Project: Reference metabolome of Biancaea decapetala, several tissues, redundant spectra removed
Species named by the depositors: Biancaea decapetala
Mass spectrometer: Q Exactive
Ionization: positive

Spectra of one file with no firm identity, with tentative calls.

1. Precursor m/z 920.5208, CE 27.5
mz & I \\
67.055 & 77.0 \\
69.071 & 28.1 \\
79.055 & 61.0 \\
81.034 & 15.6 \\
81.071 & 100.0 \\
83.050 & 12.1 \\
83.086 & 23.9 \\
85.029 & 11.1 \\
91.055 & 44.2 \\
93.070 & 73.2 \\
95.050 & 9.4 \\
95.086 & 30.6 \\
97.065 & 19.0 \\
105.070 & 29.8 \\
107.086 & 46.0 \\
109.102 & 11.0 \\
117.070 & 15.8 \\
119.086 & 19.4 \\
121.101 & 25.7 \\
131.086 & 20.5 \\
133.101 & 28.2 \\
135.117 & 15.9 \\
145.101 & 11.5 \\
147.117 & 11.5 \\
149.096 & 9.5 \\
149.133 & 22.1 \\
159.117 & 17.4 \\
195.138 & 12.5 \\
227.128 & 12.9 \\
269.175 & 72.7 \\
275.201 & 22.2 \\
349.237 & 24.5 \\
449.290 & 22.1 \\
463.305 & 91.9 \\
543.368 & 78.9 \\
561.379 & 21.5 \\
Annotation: Ion C45H78NO18+, likely [M+NH4]+ of C45H74O18; structure open.
Peak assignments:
561.379: C33H53O7+
543.368: C33H51O6+
463.305: C27H43O6+
449.290: C26H41O6+
349.237: C21H33O4+
275.201: C18H27O2+
269.175: C15H25O4+
227.128: C12H19O4+
195.138: C12H19O2+
159.117: C12H15+
149.133: C11H17+
149.096: C10H13O+
147.117: C11H15+
145.101: C11H13+
135.117: C10H15+
133.101: C10H13+
131.086: C10H11+
121.101: C9H13+
119.086: C9H11+
117.070: C9H9+
109.102: C8H13+
107.086: C8H11+
105.070: C8H9+
97.065: C6H9O+
95.086: C7H11+
95.050: C6H7O+
93.070: C7H9+
91.055: C7H7+
85.029: C4H5O2+
83.086: C6H11+
83.050: C5H7O+
81.071: C6H9+
81.034: C5H5O+
79.055: C6H7+
69.071: C5H9+
67.055: C5H7+

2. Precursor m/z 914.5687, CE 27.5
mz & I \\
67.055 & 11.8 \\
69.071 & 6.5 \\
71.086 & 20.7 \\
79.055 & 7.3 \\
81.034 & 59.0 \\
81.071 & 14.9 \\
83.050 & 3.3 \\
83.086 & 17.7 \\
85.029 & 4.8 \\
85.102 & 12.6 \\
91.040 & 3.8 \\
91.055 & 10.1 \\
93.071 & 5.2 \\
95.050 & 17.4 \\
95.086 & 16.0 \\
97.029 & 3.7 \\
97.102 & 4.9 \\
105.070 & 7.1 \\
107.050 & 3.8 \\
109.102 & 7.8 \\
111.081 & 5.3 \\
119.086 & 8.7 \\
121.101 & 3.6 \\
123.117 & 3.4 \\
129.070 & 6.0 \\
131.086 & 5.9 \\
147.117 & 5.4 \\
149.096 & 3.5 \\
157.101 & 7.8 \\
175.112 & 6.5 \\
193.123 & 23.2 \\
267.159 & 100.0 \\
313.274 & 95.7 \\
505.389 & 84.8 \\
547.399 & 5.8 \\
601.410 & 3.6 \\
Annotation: Low-mass fragments fit 157.101 C12H13+, 147.117 C11H15+, 131.086 C10H11+, 129.070 C10H9+, 119.086 C9H11+, 111.081 C7H11O+, 109.102 C8H13+, 105.070 C8H9+, 95.086 C7H11+, 95.050 C6H7O+, 93.071 C7H9+, 91.055 C7H7+, 85.102 C6H13+. No confident formula. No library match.

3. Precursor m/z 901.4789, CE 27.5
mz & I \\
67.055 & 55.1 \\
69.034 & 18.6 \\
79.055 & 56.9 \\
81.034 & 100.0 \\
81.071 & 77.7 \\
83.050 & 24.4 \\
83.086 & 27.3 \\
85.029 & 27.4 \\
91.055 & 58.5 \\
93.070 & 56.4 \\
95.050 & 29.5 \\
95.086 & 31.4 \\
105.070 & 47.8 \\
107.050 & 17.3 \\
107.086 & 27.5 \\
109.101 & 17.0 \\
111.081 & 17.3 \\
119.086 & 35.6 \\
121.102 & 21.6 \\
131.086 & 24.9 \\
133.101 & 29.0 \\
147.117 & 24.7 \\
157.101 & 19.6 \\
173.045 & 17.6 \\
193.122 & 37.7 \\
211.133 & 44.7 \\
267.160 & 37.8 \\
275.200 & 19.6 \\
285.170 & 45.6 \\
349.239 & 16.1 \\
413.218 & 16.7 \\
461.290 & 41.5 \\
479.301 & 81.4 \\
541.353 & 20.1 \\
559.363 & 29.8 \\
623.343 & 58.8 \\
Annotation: Ion formula probably C45H73O18+.
Peak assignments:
623.343: C33H51O11+
559.363: C33H51O7+
541.353: C33H49O6+
479.301: C27H43O7+
461.290: C27H41O6+
413.218: C21H33O8+
349.239: C21H33O4+
285.170: C15H25O5+
275.200: C18H27O2+
267.160: C15H23O4+
211.133: C12H19O3+
193.122: C12H17O2+
173.045: C7H9O5+
157.101: C12H13+
147.117: C11H15+
133.101: C10H13+
131.086: C10H11+
121.102: C9H13+
119.086: C9H11+
111.081: C7H11O+
109.101: C8H13+
107.086: C8H11+
107.050: C7H7O+
105.070: C8H9+
95.086: C7H11+
95.050: C6H7O+
93.070: C7H9+
91.055: C7H7+
85.029: C4H5O2+
83.086: C6H11+
83.050: C5H7O+
81.071: C6H9+
81.034: C5H5O+
79.055: C6H7+
69.034: C4H5O+
67.055: C5H7+

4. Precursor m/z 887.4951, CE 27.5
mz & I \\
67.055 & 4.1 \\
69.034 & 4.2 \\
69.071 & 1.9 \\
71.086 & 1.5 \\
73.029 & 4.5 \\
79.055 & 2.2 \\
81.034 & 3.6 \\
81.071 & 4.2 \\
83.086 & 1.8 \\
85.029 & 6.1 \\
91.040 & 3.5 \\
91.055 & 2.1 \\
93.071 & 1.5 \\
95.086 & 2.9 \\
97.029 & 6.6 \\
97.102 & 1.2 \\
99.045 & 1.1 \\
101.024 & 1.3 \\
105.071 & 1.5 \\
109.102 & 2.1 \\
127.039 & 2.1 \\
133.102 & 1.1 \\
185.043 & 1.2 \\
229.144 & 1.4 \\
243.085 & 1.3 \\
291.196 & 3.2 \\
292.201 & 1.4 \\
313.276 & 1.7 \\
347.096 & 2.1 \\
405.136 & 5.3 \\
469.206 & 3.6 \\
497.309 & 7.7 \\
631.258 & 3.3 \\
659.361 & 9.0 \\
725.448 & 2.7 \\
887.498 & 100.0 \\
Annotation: Ion C43H76NaO17+, likely [M+Na]+ of C43H76O17; structure open.
Peak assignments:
887.498: C43H76NaO17+ (precursor)
659.361: C31H56NaO13+
631.258: C27H44NaO15+
497.309: C25H46NaO8+
469.206: C21H34NaO10+
405.136: C15H26NaO11+
347.096: C12H20NaO10+
291.196: C18H27O3+
243.085: C9H16NaO6+
229.144: C12H21O4+
185.043: C6H10NaO5+
133.102: C10H13+
127.039: C6H7O3+
109.102: C8H13+
105.071: C8H9+
101.024: C4H5O3+
99.045: C5H7O2+
97.102: C7H13+
97.029: C5H5O2+
95.086: C7H11+
93.071: C7H9+
91.055: C7H7+
91.040: C3H7O3+
85.029: C4H5O2+
83.086: C6H11+
81.071: C6H9+
81.034: C5H5O+
79.055: C6H7+
73.029: C3H5O2+
71.086: C5H11+
69.071: C5H9+
69.034: C4H5O+
67.055: C5H7+

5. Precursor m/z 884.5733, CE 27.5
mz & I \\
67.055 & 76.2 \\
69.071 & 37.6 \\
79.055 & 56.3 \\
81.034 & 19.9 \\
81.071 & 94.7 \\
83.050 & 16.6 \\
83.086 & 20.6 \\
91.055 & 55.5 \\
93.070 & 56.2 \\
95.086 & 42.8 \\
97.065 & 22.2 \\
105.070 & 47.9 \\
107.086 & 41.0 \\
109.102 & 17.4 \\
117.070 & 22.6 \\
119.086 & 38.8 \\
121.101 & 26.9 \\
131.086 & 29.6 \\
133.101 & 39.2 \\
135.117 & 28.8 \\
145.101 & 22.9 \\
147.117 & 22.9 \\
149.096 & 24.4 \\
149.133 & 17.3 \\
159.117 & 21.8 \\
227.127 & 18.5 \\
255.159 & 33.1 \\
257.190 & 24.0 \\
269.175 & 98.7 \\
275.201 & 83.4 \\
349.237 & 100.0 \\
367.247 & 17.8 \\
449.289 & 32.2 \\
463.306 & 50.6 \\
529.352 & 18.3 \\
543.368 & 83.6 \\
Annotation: Ion C47H82NO14+, likely [M+NH4]+ of C47H78O14; structure open.
Peak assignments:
543.368: C33H51O6+
529.352: C32H49O6+
463.306: C27H43O6+
449.289: C26H41O6+
349.237: C21H33O4+
275.201: C18H27O2+
269.175: C15H25O4+
257.190: C18H25O+
255.159: C14H23O4+
159.117: C12H15+
149.133: C11H17+
149.096: C10H13O+
147.117: C11H15+
145.101: C11H13+
135.117: C10H15+
133.101: C10H13+
131.086: C10H11+
121.101: C9H13+
119.086: C9H11+
117.070: C9H9+
109.102: C8H13+
107.086: C8H11+
105.070: C8H9+
97.065: C6H9O+
95.086: C7H11+
93.070: C7H9+
91.055: C7H7+
83.086: C6H11+
83.050: C5H7O+
81.071: C6H9+
81.034: C5H5O+
79.055: C6H7+
69.071: C5H9+
67.055: C5H7+

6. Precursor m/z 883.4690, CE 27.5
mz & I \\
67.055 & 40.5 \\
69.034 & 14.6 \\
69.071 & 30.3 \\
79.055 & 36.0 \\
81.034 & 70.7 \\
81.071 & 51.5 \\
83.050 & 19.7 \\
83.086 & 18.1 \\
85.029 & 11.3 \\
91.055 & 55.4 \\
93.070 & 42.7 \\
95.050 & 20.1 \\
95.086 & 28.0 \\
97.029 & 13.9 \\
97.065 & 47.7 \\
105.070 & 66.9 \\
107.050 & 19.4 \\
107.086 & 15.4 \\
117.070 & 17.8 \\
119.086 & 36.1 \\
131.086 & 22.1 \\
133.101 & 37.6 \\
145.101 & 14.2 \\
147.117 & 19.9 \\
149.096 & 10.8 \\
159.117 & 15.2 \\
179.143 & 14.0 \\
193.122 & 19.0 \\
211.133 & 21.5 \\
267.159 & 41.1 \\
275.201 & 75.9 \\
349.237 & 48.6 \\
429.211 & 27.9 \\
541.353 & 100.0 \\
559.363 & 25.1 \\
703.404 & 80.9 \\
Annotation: Ion C45H71O17+, likely [M+H]+ of C45H70O17; structure open.
Peak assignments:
703.404: C39H59O11+
559.363: C33H51O7+
541.353: C33H49O6+
349.237: C21H33O4+
275.201: C18H27O2+
267.159: C15H23O4+
211.133: C12H19O3+
193.122: C12H17O2+
179.143: C12H19O+
159.117: C12H15+
149.096: C10H13O+
147.117: C11H15+
145.101: C11H13+
133.101: C10H13+
131.086: C10H11+
119.086: C9H11+
117.070: C9H9+
107.086: C8H11+
107.050: C7H7O+
105.070: C8H9+
97.065: C6H9O+
97.029: C5H5O2+
95.086: C7H11+
95.050: C6H7O+
93.070: C7H9+
91.055: C7H7+
85.029: C4H5O2+
83.086: C6H11+
83.050: C5H7O+
81.071: C6H9+
81.034: C5H5O+
79.055: C6H7+
69.071: C5H9+
69.034: C4H5O+
67.055: C5H7+

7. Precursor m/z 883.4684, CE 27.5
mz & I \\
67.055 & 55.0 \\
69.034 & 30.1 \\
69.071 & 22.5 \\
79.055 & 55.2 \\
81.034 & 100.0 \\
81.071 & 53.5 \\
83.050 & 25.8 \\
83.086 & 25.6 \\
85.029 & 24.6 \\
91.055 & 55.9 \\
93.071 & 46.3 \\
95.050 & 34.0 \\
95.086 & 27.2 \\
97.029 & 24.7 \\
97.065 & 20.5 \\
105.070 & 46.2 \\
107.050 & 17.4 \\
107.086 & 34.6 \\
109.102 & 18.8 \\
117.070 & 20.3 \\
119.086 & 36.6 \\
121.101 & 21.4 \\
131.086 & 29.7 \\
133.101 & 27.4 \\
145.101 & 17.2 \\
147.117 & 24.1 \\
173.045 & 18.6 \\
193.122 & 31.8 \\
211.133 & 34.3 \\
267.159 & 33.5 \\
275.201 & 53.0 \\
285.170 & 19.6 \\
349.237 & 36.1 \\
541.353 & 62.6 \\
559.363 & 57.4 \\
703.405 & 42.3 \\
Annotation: Ion C45H71O17+, likely [M+H]+ of C45H70O17; structure open.
Peak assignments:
703.405: C39H59O11+
559.363: C33H51O7+
541.353: C33H49O6+
349.237: C21H33O4+
285.170: C15H25O5+
275.201: C18H27O2+
267.159: C15H23O4+
211.133: C12H19O3+
193.122: C12H17O2+
173.045: C7H9O5+
147.117: C11H15+
145.101: C11H13+
133.101: C10H13+
131.086: C10H11+
121.101: C9H13+
119.086: C9H11+
117.070: C9H9+
109.102: C8H13+
107.086: C8H11+
107.050: C7H7O+
105.070: C8H9+
97.065: C6H9O+
97.029: C5H5O2+
95.086: C7H11+
95.050: C6H7O+
93.071: C7H9+
91.055: C7H7+
85.029: C4H5O2+
83.086: C6H11+
83.050: C5H7O+
81.071: C6H9+
81.034: C5H5O+
79.055: C6H7+
69.071: C5H9+
69.034: C4H5O+
67.055: C5H7+

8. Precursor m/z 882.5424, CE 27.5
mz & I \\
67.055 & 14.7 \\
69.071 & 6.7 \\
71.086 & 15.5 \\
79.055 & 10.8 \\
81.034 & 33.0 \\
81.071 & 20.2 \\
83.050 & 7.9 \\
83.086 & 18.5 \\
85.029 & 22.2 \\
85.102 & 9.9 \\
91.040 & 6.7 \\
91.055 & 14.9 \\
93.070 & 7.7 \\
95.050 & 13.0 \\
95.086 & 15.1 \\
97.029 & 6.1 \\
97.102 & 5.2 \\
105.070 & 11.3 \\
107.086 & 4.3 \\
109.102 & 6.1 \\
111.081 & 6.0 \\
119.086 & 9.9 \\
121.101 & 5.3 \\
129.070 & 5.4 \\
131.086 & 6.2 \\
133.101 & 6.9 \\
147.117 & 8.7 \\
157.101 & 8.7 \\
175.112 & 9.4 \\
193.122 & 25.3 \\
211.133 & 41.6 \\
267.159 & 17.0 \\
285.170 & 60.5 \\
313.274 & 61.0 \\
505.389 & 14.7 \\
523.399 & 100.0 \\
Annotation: Ion C43H80NO17+, likely [M+NH4]+ of C43H76O17; structure open.
Peak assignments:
523.399: C31H55O6+
505.389: C31H53O5+
313.274: C19H37O3+
285.170: C15H25O5+
267.159: C15H23O4+
211.133: C12H19O3+
193.122: C12H17O2+
175.112: C12H15O+
157.101: C12H13+
147.117: C11H15+
133.101: C10H13+
131.086: C10H11+
129.070: C10H9+
121.101: C9H13+
119.086: C9H11+
111.081: C7H11O+
109.102: C8H13+
107.086: C8H11+
105.070: C8H9+
97.102: C7H13+
97.029: C5H5O2+
95.086: C7H11+
95.050: C6H7O+
93.070: C7H9+
91.055: C7H7+
91.040: C3H7O3+
85.102: C6H13+
85.029: C4H5O2+
83.086: C6H11+
83.050: C5H7O+
81.071: C6H9+
81.034: C5H5O+
79.055: C6H7+
71.086: C5H11+
69.071: C5H9+
67.055: C5H7+

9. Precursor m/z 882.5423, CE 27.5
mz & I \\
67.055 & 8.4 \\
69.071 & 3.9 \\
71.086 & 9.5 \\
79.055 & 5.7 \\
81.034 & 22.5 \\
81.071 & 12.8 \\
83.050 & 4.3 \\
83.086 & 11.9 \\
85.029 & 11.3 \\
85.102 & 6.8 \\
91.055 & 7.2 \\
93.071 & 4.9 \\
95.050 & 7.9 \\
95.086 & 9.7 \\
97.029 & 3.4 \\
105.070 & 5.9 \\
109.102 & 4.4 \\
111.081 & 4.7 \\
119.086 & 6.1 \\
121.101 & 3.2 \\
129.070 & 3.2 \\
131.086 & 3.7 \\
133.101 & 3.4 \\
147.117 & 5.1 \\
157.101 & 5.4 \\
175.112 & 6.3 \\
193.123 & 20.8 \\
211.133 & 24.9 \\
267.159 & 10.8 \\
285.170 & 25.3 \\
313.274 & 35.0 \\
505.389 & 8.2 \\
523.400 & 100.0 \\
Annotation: Ion C43H80NO17+, likely [M+NH4]+ of C43H76O17; structure open.
Peak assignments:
523.400: C31H55O6+
505.389: C31H53O5+
313.274: C19H37O3+
285.170: C15H25O5+
267.159: C15H23O4+
211.133: C12H19O3+
193.123: C12H17O2+
175.112: C12H15O+
157.101: C12H13+
147.117: C11H15+
119.086: C9H11+
111.081: C7H11O+
109.102: C8H13+
105.070: C8H9+
95.086: C7H11+
95.050: C6H7O+
93.071: C7H9+
91.055: C7H7+
85.102: C6H13+
85.029: C4H5O2+
83.086: C6H11+
83.050: C5H7O+
81.071: C6H9+
81.034: C5H5O+
79.055: C6H7+
71.086: C5H11+
67.055: C5H7+

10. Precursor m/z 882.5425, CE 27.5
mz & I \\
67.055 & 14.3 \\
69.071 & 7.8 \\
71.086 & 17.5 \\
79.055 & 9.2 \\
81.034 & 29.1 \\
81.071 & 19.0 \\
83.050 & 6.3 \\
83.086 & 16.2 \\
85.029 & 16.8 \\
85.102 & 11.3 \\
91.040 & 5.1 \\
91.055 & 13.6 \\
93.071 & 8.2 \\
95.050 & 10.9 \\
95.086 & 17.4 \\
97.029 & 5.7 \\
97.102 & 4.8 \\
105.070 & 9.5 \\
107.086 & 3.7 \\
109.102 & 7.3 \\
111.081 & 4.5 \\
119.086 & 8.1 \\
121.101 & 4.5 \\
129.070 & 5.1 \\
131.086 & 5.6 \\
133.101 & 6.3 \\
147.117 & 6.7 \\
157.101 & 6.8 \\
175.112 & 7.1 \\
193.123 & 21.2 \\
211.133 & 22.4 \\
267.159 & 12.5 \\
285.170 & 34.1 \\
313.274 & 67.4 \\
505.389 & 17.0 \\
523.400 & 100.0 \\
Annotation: Ion C43H80NO17+, likely [M+NH4]+ of C43H76O17; structure open.
Peak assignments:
523.400: C31H55O6+
505.389: C31H53O5+
313.274: C19H37O3+
285.170: C15H25O5+
267.159: C15H23O4+
211.133: C12H19O3+
193.123: C12H17O2+
175.112: C12H15O+
157.101: C12H13+
147.117: C11H15+
133.101: C10H13+
131.086: C10H11+
129.070: C10H9+
121.101: C9H13+
119.086: C9H11+
111.081: C7H11O+
109.102: C8H13+
105.070: C8H9+
97.102: C7H13+
97.029: C5H5O2+
95.086: C7H11+
95.050: C6H7O+
93.071: C7H9+
91.055: C7H7+
91.040: C3H7O3+
85.102: C6H13+
85.029: C4H5O2+
83.086: C6H11+
83.050: C5H7O+
81.071: C6H9+
81.034: C5H5O+
79.055: C6H7+
71.086: C5H11+
69.071: C5H9+
67.055: C5H7+

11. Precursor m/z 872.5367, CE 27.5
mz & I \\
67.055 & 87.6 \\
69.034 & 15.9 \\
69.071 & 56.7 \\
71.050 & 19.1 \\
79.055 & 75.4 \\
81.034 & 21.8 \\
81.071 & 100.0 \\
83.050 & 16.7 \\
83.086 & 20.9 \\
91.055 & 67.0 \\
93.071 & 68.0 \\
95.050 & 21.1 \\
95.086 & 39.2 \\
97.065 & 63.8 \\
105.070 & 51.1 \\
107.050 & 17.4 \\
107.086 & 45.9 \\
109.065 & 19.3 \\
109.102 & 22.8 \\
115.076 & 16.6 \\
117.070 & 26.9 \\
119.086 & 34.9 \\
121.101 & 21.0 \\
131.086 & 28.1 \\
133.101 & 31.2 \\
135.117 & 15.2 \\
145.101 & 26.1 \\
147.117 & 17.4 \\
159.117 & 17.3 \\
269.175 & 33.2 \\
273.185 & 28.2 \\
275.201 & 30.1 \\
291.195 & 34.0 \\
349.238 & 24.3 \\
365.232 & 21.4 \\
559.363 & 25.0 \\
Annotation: Low-mass fragments fit 159.117 C12H15+, 147.117 C11H15+, 145.101 C11H13+, 135.117 C10H15+, 133.101 C10H13+, 131.086 C10H11+, 121.101 C9H13+, 119.086 C9H11+, 117.070 C9H9+, 115.076 C6H11O2+, 109.102 C8H13+, 109.065 C7H9O+, 107.086 C8H11+, 107.050 C7H7O+, 105.070 C8H9+, 97.065 C6H9O+, 95.086 C7H11+, 95.050 C6H7O+, 93.071 C7H9+, 91.055 C7H7+. Commonly read as 91.055 (benzyl or tropylium), though other structures fit. No confident formula. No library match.

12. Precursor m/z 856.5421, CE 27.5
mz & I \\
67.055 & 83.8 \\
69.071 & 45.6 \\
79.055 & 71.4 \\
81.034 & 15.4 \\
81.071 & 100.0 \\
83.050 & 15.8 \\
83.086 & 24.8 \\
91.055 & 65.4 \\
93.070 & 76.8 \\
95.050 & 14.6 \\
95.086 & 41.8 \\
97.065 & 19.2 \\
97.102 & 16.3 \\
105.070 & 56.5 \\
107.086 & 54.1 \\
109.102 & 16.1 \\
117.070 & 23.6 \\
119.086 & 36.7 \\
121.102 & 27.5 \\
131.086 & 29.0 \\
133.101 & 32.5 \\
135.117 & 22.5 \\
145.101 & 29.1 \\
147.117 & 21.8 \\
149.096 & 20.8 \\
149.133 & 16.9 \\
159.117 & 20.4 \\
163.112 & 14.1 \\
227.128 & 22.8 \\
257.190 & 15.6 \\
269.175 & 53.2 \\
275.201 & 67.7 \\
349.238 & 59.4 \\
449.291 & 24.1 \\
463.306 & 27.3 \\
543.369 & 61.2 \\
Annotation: Low-mass fragments fit 163.112 C11H15O+, 159.117 C12H15+, 149.133 C11H17+, 149.096 C10H13O+, 147.117 C11H15+, 145.101 C11H13+, 135.117 C10H15+, 133.101 C10H13+, 131.086 C10H11+, 121.102 C9H13+, 119.086 C9H11+, 117.070 C9H9+, 109.102 C8H13+, 107.086 C8H11+, 105.070 C8H9+, 97.102 C7H13+, 97.065 C6H9O+, 95.086 C7H11+, 95.050 C6H7O+, 93.070 C7H9+, 91.055 C7H7+. Commonly read as 91.055 (benzyl or tropylium), though other structures fit. No confident formula. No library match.

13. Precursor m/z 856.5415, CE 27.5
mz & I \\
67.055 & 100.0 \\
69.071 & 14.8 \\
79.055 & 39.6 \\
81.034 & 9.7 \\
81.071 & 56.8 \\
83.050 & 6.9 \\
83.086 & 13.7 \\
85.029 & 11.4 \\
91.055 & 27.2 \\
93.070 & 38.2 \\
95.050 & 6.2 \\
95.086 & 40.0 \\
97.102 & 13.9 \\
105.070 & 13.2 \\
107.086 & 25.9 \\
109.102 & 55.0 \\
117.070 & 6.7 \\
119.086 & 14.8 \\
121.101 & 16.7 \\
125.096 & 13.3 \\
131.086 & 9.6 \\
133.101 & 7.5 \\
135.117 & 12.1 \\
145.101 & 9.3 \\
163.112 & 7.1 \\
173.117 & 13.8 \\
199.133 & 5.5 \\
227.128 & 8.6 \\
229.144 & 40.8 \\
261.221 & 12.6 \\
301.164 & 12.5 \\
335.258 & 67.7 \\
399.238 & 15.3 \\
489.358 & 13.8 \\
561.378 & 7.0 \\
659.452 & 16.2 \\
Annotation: Low-mass fragments fit 173.117 C9H17O3+, 163.112 C11H15O+, 145.101 C11H13+, 135.117 C10H15+, 133.101 C10H13+, 131.086 C10H11+, 125.096 C8H13O+, 121.101 C9H13+, 119.086 C9H11+, 117.070 C9H9+, 109.102 C8H13+, 107.086 C8H11+, 105.070 C8H9+, 97.102 C7H13+, 95.086 C7H11+, 95.050 C6H7O+, 93.070 C7H9+, 91.055 C7H7+, 85.029 C4H5O2+. Commonly read as 91.055 (benzyl or tropylium), though other structures fit. No confident formula. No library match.

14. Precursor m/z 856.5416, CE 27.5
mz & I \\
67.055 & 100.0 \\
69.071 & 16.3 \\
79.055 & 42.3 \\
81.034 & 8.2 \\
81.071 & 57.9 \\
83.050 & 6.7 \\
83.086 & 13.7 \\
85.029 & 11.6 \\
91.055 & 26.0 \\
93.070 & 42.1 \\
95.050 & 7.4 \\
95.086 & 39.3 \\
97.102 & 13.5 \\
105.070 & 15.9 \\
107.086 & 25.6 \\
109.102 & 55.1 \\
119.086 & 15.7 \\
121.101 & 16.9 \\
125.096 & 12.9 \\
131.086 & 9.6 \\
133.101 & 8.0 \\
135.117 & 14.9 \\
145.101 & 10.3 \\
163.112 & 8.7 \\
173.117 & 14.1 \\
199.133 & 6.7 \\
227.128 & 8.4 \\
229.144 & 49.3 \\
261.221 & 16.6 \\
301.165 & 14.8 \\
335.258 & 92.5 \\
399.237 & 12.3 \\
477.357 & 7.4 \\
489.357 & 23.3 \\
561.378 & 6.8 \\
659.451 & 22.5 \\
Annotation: Low-mass fragments fit 173.117 C9H17O3+, 163.112 C11H15O+, 145.101 C11H13+, 135.117 C10H15+, 133.101 C10H13+, 131.086 C10H11+, 125.096 C8H13O+, 121.101 C9H13+, 119.086 C9H11+, 109.102 C8H13+, 107.086 C8H11+, 105.070 C8H9+, 97.102 C7H13+, 95.086 C7H11+, 95.050 C6H7O+, 93.070 C7H9+, 91.055 C7H7+, 85.029 C4H5O2+, 83.086 C6H11+, 83.050 C5H7O+. Commonly read as 91.055 (benzyl or tropylium), though other structures fit. No confident formula. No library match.

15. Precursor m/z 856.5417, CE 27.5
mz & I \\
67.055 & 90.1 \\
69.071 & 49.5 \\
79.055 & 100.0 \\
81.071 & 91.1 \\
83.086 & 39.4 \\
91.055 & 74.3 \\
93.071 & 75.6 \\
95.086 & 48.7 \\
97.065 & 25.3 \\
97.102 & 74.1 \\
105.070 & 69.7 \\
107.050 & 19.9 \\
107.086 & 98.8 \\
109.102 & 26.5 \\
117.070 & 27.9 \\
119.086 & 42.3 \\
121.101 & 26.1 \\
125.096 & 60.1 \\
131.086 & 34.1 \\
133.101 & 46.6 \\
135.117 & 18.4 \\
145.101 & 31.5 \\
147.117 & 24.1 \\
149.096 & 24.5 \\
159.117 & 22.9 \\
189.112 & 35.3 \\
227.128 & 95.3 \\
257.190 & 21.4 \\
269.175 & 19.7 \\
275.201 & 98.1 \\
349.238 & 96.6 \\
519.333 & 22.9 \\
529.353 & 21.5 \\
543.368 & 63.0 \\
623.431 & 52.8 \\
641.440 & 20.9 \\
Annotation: Low-mass fragments fit 159.117 C12H15+, 149.096 C10H13O+, 147.117 C11H15+, 145.101 C11H13+, 135.117 C10H15+, 133.101 C10H13+, 131.086 C10H11+, 125.096 C8H13O+, 121.101 C9H13+, 119.086 C9H11+, 117.070 C9H9+, 109.102 C8H13+, 107.086 C8H11+, 107.050 C7H7O+, 105.070 C8H9+, 97.102 C7H13+, 97.065 C6H9O+, 95.086 C7H11+, 93.071 C7H9+, 91.055 C7H7+. Commonly read as 91.055 (benzyl or tropylium), though other structures fit. No confident formula. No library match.

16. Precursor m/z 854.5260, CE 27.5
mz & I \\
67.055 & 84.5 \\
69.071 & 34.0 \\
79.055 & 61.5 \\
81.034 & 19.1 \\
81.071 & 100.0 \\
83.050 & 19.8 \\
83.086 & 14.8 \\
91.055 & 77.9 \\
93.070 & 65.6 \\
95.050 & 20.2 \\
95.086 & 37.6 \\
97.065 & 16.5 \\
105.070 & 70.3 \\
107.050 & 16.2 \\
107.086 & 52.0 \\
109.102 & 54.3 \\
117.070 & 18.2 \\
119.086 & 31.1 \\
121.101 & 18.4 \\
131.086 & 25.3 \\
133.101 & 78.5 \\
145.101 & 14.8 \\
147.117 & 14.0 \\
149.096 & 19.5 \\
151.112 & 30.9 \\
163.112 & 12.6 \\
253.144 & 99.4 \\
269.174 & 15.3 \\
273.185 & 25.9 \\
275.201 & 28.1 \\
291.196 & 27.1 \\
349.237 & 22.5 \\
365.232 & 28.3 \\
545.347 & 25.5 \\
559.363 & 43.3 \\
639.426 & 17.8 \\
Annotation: Low-mass fragments fit 163.112 C11H15O+, 151.112 C10H15O+, 149.096 C10H13O+, 147.117 C11H15+, 145.101 C11H13+, 133.101 C10H13+, 131.086 C10H11+, 121.101 C9H13+, 119.086 C9H11+, 117.070 C9H9+, 109.102 C8H13+, 107.086 C8H11+, 107.050 C7H7O+, 105.070 C8H9+, 97.065 C6H9O+, 95.086 C7H11+, 95.050 C6H7O+, 93.070 C7H9+, 91.055 C7H7+, 83.086 C6H11+, 81.071 C6H9+, 81.034 C5H5O+. Commonly read as 91.055 (benzyl or tropylium), though other structures fit. No confident formula. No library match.
